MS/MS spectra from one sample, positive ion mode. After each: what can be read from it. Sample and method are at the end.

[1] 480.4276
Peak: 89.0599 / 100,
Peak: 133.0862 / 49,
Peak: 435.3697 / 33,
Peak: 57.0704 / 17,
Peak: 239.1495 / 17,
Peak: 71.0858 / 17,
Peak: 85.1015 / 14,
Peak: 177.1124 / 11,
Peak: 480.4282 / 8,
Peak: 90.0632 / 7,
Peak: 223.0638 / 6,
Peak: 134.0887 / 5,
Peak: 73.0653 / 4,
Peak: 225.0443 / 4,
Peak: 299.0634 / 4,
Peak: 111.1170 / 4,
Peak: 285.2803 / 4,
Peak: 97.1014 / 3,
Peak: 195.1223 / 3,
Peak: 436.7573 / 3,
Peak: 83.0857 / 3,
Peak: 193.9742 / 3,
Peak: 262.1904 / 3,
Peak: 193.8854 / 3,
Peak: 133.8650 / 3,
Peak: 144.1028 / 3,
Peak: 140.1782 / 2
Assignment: Likely formula C26H54O6 ([M+NH4]+, ion C26H58NO6+). Likely class: Organooxygen compounds. Estimated probability 0.89. RT = 11.1 min.
Peaks: 480.4282 precursor; 435.3697 C24H51O6+; 239.1495 C10H23O6+; 85.1015 C6H13+; 73.0653 C4H9O+; 71.0858 C5H11+; 57.0704 C4H9+
Ranked candidates for C26H54O6 [M+NH4]+: 2-[2-[2-[2-(2-hexadecoxyethoxy)ethoxy]ethoxy]ethoxy]ethanol, CCCCCCCCCCCCCCCCOCCOCCOCCOCCOCCO 46%; not listed 54%

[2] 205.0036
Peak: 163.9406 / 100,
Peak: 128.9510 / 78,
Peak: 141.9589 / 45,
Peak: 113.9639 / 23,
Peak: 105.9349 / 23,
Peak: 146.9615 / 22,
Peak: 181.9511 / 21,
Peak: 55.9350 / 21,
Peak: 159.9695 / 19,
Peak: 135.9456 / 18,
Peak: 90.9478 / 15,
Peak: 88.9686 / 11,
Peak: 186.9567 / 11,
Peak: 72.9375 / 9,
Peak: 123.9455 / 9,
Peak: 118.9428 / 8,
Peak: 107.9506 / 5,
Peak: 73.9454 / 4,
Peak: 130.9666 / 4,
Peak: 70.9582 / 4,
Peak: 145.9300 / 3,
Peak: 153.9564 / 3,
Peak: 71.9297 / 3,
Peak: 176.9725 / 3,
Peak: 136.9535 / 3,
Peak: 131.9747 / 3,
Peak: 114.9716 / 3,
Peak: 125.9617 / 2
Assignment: Likely inorganic or metal-containing ion. Estimated probability 0.65. RT = 0.6 min

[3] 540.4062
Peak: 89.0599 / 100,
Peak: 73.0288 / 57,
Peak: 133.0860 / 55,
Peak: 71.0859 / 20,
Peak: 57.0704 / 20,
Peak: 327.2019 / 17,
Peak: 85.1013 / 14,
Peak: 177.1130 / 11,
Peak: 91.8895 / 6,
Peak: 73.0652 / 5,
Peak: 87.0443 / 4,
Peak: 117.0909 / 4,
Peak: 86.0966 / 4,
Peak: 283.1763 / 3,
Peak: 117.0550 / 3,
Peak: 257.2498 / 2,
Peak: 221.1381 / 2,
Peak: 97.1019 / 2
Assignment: Unassigned. RT = 10.9 min

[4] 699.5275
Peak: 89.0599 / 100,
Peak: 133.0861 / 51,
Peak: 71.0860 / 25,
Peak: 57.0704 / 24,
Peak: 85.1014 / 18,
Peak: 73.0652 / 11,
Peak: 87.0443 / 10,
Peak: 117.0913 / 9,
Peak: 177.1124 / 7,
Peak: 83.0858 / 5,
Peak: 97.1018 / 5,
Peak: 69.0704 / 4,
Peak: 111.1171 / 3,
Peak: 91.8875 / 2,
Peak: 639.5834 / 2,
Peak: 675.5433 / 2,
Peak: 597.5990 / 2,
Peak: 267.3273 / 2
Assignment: Tentatively CCCCCCCCCCCCCCOCCOCCOCCOCCOCCOCCOCCOCCOCCOCCOCCO or a related isomer (C36H74O12, [M+H]+). Likely class: Organooxygen compounds. Estimated probability 0.54. RT = 10.9 min.
Peaks: 177.1124 C8H17O4+; 133.0861 C6H13O3+; 117.0913 C6H13O2+; 97.1018 C7H13+; 89.0599 C4H9O2+; 87.0443 C4H7O2+; 85.1014 C6H13+; 83.0858 C6H11+; 73.0652 C4H9O+; 71.0860 C5H11+; 69.0704 C5H9+; 57.0704 C4H9+
Ranked candidates for C36H74O12 [M+H]+: CCCCCCCCCCCCCCOCCOCCOCCOCCOCCOCCOCCOCCOCCOCCOCCO 54%; CCCCCCCCCCCCOCCCCOCCOCCOCCOCCOCCOCCOCCOCCOCCOCCO 4%; not listed 42%

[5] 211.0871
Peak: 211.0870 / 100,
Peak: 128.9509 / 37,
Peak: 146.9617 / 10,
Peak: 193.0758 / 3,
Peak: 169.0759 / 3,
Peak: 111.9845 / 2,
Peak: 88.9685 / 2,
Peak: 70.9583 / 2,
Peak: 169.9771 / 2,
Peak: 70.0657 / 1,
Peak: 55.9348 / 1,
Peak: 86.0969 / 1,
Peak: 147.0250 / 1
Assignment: Best ion formula, uncertain: C13H11N2O+. The call may need more than this one scan. RT = 6.3 min

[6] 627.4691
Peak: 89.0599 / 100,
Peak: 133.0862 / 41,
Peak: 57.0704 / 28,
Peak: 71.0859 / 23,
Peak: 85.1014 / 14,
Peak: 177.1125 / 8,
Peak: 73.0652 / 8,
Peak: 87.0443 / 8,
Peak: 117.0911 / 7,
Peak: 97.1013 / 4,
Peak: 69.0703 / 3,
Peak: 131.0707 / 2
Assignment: Tentatively CCCCCCCCCCCCOCCOCCOCCOCCOCCOCCOCCOCCOCCOCCO or a related isomer (C32H66O11, [M+H]+). Likely class: Organooxygen compounds. Estimated probability 0.54. RT = 10.5 min.
Peaks: 177.1125 C8H17O4+; 133.0862 C6H13O3+; 117.0911 C6H13O2+; 97.1013 C7H13+; 89.0599 C4H9O2+; 87.0443 C4H7O2+; 85.1014 C6H13+; 73.0652 C4H9O+; 71.0859 C5H11+; 57.0704 C4H9+
Ranked candidates for C32H66O11 [M+H]+: CCCCCCCCCCCCOCCOCCOCCOCCOCCOCCOCCOCCOCCOCCO 54%; not listed 46%

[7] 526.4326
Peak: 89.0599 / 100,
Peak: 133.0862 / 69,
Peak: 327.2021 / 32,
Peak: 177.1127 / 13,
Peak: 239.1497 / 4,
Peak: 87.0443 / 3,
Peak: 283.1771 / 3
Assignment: Likely formula C27H56O8 ([M+NH4]+, ion C27H60NO8+). Likely class: Organooxygen compounds. Estimated probability 0.89. RT = 10.7 min.
Peaks: 327.2021 C14H31O8+
Ranked candidates for C27H56O8 [M+NH4]+: CCCCCCCCCCCCCOCCOCCOCCOCCOCCOCCOCCO 18%; CCCCCCCCCCCC(C)OCCOCCOCCOCCOCCOCCOCCO (in silico) 6%; not listed 76%

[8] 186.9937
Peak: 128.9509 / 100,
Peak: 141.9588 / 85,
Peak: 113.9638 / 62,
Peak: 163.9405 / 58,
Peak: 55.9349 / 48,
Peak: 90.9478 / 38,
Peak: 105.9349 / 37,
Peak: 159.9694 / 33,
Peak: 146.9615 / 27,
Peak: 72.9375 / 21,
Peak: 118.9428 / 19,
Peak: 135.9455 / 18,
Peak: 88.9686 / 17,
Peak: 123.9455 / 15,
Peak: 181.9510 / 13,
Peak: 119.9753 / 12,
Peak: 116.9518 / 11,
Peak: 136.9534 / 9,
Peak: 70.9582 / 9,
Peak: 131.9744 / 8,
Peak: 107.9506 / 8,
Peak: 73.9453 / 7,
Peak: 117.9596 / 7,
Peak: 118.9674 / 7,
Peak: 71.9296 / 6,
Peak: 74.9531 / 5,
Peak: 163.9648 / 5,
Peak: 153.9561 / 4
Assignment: Likely inorganic or metal-containing ion. Estimated probability 0.80. RT = 0.6 min

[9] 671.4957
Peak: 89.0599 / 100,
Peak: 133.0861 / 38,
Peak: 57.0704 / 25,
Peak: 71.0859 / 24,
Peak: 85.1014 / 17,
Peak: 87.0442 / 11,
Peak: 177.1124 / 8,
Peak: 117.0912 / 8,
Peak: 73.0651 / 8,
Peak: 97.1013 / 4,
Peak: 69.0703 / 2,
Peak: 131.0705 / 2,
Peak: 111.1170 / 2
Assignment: Tentatively CCCCCCCCCCCCOCCOCCOCCOCCOCCOCCOCCOCCOCCOCCOCCO or a related isomer (C34H70O12, [M+H]+). Likely class: Organooxygen compounds. Estimated probability 0.53. RT = 10.5 min.
Peaks: 177.1124 C8H17O4+; 133.0861 C6H13O3+; 117.0912 C6H13O2+; 89.0599 C4H9O2+; 87.0442 C4H7O2+; 85.1014 C6H13+; 73.0651 C4H9O+; 71.0859 C5H11+; 57.0704 C4H9+
Ranked candidates for C34H70O12 [M+H]+: CCCCCCCCCCCCOCCOCCOCCOCCOCCOCCOCCOCCOCCOCCOCCO 53%; not listed 47%

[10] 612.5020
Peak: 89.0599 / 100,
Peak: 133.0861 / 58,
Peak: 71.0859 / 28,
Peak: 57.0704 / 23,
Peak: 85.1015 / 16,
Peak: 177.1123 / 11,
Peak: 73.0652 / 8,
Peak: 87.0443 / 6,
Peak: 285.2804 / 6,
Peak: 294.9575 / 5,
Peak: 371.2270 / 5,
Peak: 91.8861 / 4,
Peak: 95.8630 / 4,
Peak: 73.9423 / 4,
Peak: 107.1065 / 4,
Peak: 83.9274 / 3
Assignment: Tentatively CCCCCCCCCCCCCCCCOCCOCCOCCOCCOCCOCCOCCOCCO or a related isomer (C32H66O9, [M+NH4]+). Likely class: Organooxygen compounds. Estimated probability 0.69. RT = 11.0 min.
Peaks: 371.2270 C16H35O9+; 285.2804 C18H37O2+; 87.0443 C4H7O2+; 85.1015 C6H13+; 73.0652 C4H9O+; 71.0859 C5H11+; 57.0704 C4H9+
Ranked candidates for C32H66O9 [M+NH4]+: CCCCCCCCCCCCCCCCOCCOCCOCCOCCOCCOCCOCCOCCO 69%; not listed 31%

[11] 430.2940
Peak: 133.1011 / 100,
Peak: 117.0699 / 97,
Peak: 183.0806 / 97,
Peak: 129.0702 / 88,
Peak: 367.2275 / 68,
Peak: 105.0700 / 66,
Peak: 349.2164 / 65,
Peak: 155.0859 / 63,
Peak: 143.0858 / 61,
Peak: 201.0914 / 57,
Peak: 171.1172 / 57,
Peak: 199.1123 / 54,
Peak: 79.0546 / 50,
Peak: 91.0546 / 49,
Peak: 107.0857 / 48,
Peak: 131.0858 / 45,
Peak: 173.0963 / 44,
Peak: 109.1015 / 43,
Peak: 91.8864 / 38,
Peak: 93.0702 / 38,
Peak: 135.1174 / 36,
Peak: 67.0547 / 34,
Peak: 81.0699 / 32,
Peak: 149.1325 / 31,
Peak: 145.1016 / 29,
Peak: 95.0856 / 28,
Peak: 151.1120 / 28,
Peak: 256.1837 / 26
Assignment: Candidate ion formulas, none certain: C26H40NO4+, score 0.39. RT = 10.7 min

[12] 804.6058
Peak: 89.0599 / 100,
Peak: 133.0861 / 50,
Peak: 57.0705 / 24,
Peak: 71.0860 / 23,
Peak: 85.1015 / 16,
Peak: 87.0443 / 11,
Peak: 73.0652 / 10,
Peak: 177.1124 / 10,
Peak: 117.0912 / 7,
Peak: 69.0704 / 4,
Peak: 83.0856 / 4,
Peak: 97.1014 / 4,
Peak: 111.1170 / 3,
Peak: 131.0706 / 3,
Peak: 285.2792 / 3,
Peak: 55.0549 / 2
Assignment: Tentatively CCCCCCCCCCCCCCOCCOCCOCCOCCOCCOCCOCCOCCOCCOCCOCCOCCOCCO or a related isomer (C40H82O14, [M+NH4]+). Likely class: Organooxygen compounds. Estimated probability 0.52. RT = 10.9 min.
Peaks: 177.1124 C8H17O4+; 133.0861 C6H13O3+; 117.0912 C6H13O2+; 89.0599 C4H9O2+; 87.0443 C4H7O2+; 85.1015 C6H13+; 73.0652 C4H9O+; 71.0860 C5H11+; 69.0704 C5H9+; 57.0705 C4H9+
Ranked candidates for C40H82O14 [M+NH4]+: CCCCCCCCCCCCCCOCCOCCOCCOCCOCCOCCOCCOCCOCCOCCOCCOCCOCCO 52%; not listed 48%

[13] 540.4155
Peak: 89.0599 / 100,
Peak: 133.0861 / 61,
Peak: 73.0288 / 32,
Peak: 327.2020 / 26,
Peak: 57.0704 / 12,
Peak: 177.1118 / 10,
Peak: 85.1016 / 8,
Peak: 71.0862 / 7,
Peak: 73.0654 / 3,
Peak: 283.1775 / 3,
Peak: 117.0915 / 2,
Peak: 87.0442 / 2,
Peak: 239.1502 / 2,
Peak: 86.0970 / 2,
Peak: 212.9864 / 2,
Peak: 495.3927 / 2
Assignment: No annotation. RT = 11.0 min

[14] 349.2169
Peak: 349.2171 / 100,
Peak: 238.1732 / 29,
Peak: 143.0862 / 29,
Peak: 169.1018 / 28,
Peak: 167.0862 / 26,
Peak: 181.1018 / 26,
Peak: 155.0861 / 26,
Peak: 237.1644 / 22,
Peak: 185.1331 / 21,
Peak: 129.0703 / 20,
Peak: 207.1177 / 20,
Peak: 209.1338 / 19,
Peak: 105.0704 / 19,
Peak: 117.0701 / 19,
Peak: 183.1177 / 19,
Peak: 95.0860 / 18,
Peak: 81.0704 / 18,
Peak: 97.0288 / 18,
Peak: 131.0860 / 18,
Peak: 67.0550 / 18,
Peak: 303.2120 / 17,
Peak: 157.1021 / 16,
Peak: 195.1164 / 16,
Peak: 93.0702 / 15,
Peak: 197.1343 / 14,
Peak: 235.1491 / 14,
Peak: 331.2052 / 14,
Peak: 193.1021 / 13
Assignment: Composition C24H29O2+; not identified further. Estimated probability 0.99. RT = 7.8 min.
Peaks: 349.2171 precursor; 331.2052 C24H27O+; 303.2120 C23H27+; 237.1644 C18H21+; 235.1491 C18H19+; 209.1338 C16H17+; 207.1177 C16H15+; 195.1164 C15H15+; 193.1021 C15H13+; 185.1331 C14H17+; 183.1177 C14H15+; 181.1018 C14H13+; 169.1018 C13H13+; 167.0862 C13H11+; 157.1021 C12H13+; 155.0861 C12H11+; 143.0862 C11H11+; 131.0860 C10H11+; 129.0703 C10H9+; 117.0701 C9H9+; 105.0704 C8H9+; 97.0288 C5H5O2+; 95.0860 C7H11+; 93.0702 C7H9+; 81.0704 C6H9+; 67.0550 C5H7+

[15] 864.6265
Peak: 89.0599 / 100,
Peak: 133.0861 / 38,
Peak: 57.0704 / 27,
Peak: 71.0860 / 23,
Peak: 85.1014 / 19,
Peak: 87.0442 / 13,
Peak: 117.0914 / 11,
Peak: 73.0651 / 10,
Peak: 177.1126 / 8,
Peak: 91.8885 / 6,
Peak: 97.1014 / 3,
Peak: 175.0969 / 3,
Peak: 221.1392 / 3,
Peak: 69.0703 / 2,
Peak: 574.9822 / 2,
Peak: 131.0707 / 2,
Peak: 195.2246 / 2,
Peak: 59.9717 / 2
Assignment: Likely formula C42H86O16 ([M+NH4]+, ion C42H90NO16+). Likely class: Organooxygen compounds. Estimated probability 0.89. RT = 10.5 min.
Peaks: 177.1126 C8H17O4+; 133.0861 C6H13O3+; 117.0914 C6H13O2+; 89.0599 C4H9O2+; 87.0442 C4H7O2+; 85.1014 C6H13+; 73.0651 C4H9O+; 71.0860 C5H11+; 57.0704 C4H9+
Ranked candidates for C42H86O16 [M+NH4]+: CCCCCCCCCCCCOCCOCCOCCOCCOCCOCCOCCOCCOCCOCCOCCOCCOCCOCCOCCO 30%; not listed 70%

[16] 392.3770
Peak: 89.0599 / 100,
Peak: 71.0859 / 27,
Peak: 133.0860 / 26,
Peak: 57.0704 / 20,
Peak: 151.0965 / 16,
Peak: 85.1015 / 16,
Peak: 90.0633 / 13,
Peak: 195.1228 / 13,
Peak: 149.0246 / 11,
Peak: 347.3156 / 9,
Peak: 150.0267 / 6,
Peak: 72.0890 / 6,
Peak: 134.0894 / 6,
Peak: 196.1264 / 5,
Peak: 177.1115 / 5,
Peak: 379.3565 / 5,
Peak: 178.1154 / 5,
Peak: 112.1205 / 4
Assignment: Unknown. RT = 11.1 min

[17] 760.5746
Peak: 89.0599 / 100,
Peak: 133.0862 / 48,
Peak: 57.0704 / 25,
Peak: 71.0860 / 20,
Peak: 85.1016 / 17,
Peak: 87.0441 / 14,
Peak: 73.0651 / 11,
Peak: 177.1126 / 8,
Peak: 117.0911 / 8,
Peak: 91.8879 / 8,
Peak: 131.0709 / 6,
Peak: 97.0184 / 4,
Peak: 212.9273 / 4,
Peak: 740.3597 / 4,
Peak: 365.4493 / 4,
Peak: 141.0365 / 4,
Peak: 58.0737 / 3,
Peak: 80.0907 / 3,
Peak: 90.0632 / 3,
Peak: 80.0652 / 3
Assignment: Likely formula C38H78O13 ([M+NH4]+, ion C38H82NO13+). Estimated probability 0.77. RT = 10.5 min.
Peaks: 177.1126 C8H17O4+; 133.0862 C6H13O3+; 131.0709 C6H11O3+; 117.0911 C6H13O2+; 89.0599 C4H9O2+; 87.0441 C4H7O2+; 85.1016 C6H13+; 73.0651 C4H9O+; 71.0860 C5H11+; 57.0704 C4H9+
Ranked candidates for C38H78O13 [M+NH4]+: CCCCCCCCCCCCCCOCCOCCOCCOCCOCCOCCOCCOCCOCCOCCOCCOCCO 30%; not listed 70%

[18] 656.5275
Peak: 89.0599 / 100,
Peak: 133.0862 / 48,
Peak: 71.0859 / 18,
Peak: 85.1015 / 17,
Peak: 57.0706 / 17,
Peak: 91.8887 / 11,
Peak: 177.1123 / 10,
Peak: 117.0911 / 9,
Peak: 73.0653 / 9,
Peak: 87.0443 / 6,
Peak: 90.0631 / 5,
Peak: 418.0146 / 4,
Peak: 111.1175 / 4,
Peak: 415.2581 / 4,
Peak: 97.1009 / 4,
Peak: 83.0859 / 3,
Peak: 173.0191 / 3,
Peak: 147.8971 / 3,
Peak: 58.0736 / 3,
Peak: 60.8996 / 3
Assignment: Likely CCCCCCCCCCCCCCCCOCCOCCOCCOCCOCCOCCOCCOCCOCCO or a close isomer (C34H70O10, [M+NH4]+). Likely class: Organooxygen compounds. Estimated probability 0.71. RT = 11.0 min.
Peaks: 117.0911 C6H13O2+; 111.1175 C8H15+; 87.0443 C4H7O2+; 85.1015 C6H13+; 73.0653 C4H9O+; 71.0859 C5H11+; 57.0706 C4H9+
Ranked candidates for C34H70O10 [M+NH4]+: CCCCCCCCCCCCCCCCOCCOCCOCCOCCOCCOCCOCCOCCOCCO 71%; not listed 29%

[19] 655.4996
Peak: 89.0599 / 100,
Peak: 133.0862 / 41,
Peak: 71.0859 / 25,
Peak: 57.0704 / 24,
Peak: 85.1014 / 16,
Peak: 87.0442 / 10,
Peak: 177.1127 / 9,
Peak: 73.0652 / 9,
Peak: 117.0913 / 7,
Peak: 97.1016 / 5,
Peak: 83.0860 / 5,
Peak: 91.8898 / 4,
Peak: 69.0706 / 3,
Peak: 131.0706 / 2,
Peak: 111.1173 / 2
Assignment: Tentatively CCCCCCCCCCCCCCOCCOCCOCCOCCOCCOCCOCCOCCOCCOCCO or a related isomer (C34H70O11, [M+H]+). Likely class: Organooxygen compounds. Estimated probability 0.68. RT = 11.0 min.
Peaks: 177.1127 C8H17O4+; 133.0862 C6H13O3+; 117.0913 C6H13O2+; 97.1016 C7H13+; 89.0599 C4H9O2+; 87.0442 C4H7O2+; 85.1014 C6H13+; 83.0860 C6H11+; 73.0652 C4H9O+; 71.0859 C5H11+; 57.0704 C4H9+
Ranked candidates for C34H70O11 [M+H]+: CCCCCCCCCCCCCCOCCOCCOCCOCCOCCOCCOCCOCCOCCOCCO 68%; not listed 32%

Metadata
Source given for the study: AH 48
Mass spectrometer: Q Exactive
Dataset: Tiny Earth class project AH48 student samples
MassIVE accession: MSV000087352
